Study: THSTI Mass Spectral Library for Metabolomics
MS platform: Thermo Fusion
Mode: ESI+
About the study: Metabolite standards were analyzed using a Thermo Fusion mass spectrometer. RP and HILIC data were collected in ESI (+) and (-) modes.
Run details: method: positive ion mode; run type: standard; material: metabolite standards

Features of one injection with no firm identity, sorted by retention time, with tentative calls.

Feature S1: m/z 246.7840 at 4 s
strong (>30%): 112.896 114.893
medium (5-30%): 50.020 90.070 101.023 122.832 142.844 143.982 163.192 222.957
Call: Reads as inorganic or metal-containing ion. (p = 0.65)

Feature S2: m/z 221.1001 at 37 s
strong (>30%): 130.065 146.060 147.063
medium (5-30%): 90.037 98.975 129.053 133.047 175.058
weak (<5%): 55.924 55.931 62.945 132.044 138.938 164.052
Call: Ion formula C12H14NO3+; adduct and structure open. What was isolated is the M+1 isotope of that ion. (p = 0.98)

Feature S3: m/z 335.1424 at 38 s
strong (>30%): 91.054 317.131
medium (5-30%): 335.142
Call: Mass differences fit H2O to 317.131. Assigned ions: 317.131 C17H21N2O2S+, 91.054 C7H7+. Likely formula C17H22N2O3S ([M+H]+, ion C17H23N2O3S+). (p = 0.76).
Candidates for C17H22N2O3S [M+H]+, with the chance of each: O=C(O)CCCCC1SCC2C1NC(=O)N2Cc1ccccc1, p=26%; O=C(O)CCCCC1SCC2NC(=O)N(Cc3ccccc3)C21, p=7%; not listed, p=67%

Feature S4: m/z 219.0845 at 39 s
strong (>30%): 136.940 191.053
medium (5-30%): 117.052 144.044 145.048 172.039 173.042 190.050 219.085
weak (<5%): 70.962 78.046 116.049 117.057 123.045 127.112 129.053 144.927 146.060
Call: Mass differences fit C2H4 to 191.053, C2H6O to 173.042. Ion formula C12H12NO3+; adduct and structure open. What was isolated is the M+1 isotope of that ion.

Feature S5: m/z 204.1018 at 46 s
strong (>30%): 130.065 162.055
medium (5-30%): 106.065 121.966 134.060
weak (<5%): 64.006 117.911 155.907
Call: Mass differences fit C3H6 to 162.055. [M+H]+ of C12H13NO2; probably Ethyl 3-indoleacetate, CCOC(=O)Cc1c[nH]c2ccccc12 or a near isomer. Class: Indoles and derivatives. (p = 0.86).
Candidates for C12H13NO2 [M+H]+, with the chance of each: Ethyl 3-indoleacetate, CCOC(=O)Cc1c[nH]c2ccccc12, p=15%; Indole-3-butyric acid, O=C(O)CCCc1c[nH]c2ccccc12, p=3%; not listed, p=82%

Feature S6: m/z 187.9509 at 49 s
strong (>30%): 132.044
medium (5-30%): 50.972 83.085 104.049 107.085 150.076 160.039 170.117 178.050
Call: No confident match or formula.

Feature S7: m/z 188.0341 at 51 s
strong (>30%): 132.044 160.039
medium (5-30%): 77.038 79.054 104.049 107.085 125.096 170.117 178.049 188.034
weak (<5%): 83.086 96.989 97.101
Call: Likely calcium adduct ion: CaC4H10N3O3+. (p = 0.70)

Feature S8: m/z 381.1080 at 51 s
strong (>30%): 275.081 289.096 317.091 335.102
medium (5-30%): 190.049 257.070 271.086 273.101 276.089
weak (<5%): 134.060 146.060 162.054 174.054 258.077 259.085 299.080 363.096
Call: Mass differences fit CH2O2 to 335.102, CH2O2 + H2O to 317.091. Likely formula C20H16N2O6 ([M+H]+, ion C20H17N2O6+). (p = 0.89)
